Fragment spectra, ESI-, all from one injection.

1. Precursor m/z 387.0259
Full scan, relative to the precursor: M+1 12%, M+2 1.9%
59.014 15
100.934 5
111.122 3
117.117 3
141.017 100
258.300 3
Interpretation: Probably not a sample metabolite as such: salt cluster ion, C10H15O10Na4-. Estimated probability 0.86. Elutes at 1500 s. CE 30.

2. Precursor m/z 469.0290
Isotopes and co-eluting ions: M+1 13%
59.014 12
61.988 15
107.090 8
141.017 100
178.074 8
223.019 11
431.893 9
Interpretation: Probably not a sample metabolite as such: salt cluster ion, C12H18O12Na5-. Estimated probability 0.92. Elutes at 1501 s. CE 30.

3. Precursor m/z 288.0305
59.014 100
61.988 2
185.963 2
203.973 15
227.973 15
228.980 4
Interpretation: Candidate ion formulas, none certain: C7H15NO7PS- (91% of fragment height). The spectrum may be mixed. Elutes at 1501 s. CE 30.

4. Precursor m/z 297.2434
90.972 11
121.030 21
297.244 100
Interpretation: Composition C18H33O3-; not identified further. This scan alone may not settle the call. The spectrum may be mixed. Elutes at 1501 s. CE 30.

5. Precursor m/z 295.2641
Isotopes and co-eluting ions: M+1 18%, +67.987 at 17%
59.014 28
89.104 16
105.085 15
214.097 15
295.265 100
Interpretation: Tentative composition C19H35O2-. This scan alone may not settle the call. Elutes at 1501 s. CE 30.

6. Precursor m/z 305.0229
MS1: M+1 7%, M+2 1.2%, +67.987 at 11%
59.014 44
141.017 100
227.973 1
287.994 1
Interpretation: Probably not a sample metabolite as such: salt cluster ion, C8H12O8Na3-. Estimated probability 0.97. Elutes at 1501 s. CE 30.

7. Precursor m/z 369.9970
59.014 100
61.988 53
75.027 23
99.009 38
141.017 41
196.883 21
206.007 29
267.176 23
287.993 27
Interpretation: Probably not a sample metabolite as such: magnesium adduct ion, MgC16H9NO6Cl-. Estimated probability 0.51. The spectrum may be mixed. Elutes at 1502 s. CE 30.

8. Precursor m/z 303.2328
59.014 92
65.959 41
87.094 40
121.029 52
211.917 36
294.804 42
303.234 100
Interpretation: Tentative composition C20H31O2-. The spectrum may be mixed. Elutes at 1502 s. CE 30.

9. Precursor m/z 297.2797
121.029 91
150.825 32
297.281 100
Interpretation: Tentative composition C19H37O2-. This scan alone may not settle the call. The spectrum may be mixed. Elutes at 1502 s. CE 30.

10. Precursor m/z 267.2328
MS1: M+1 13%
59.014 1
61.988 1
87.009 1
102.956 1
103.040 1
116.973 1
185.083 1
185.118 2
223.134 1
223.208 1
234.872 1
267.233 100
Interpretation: Tentative composition C17H31O2-. Elutes at 1502 s. CE 30.

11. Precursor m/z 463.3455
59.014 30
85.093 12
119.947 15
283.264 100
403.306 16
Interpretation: Candidate ion formulas, none certain: C25H51O5S- (58% of fragment height). The spectrum may be mixed. Elutes at 1502 s. CE 30.

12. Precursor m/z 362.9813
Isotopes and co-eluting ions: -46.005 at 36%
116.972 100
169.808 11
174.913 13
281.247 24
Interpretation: Reads as inorganic or metal-containing ion. Estimated probability 0.65. Elutes at 1502 s. CE 30.

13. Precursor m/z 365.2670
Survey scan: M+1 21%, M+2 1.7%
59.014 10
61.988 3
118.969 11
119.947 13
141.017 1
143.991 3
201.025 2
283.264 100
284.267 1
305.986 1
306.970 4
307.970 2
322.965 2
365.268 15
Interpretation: Tentative composition C20H38NaO4-. This ion alone may not settle the call. Estimated probability 0.80. Elutes at 1503 s. CE 30.
Peaks: m/z 59.014 C2H3O2-; m/z 283.264 C18H35O2- (C2H3NaO2 lost); m/z 365.268 C20H38NaO4- (precursor)

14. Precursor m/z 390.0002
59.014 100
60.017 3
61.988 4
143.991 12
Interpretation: Probably not a sample metabolite as such: salt cluster ion, C8H12NO11Na4-. Estimated probability 0.97. The spectrum may be mixed. Elutes at 1503 s. CE 30.

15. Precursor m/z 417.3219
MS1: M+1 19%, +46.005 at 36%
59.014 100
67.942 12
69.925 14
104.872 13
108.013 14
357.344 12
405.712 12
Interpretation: Tentative composition C23H45O6-. Estimated probability 0.59. Elutes at 1503 s. CE 30.
Peaks: m/z 59.014 C2H3O2-

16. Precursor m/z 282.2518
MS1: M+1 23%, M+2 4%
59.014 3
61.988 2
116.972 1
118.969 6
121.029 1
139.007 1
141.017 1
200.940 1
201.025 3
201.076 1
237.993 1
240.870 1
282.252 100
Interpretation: Tentative composition C18H33O2-. The selected precursor is its M+1 isotope peak. Elutes at 1503 s. CE 30.

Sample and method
Organism: Caenorhabditis elegans
Instrument: Thermo Orbitrap ID-X Tribrid
Preparation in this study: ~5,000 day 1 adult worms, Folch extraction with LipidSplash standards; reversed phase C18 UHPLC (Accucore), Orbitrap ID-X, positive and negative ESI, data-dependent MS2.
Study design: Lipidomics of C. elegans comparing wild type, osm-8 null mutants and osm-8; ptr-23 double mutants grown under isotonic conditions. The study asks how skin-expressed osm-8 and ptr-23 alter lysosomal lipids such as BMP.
Sample: material: whole worms (day 1 adults); method: negative mode lipidomics, C18; medium: NGM plates with OP50, 51 mM NaCl; time: day 1 adult; genotype: wild type
Project: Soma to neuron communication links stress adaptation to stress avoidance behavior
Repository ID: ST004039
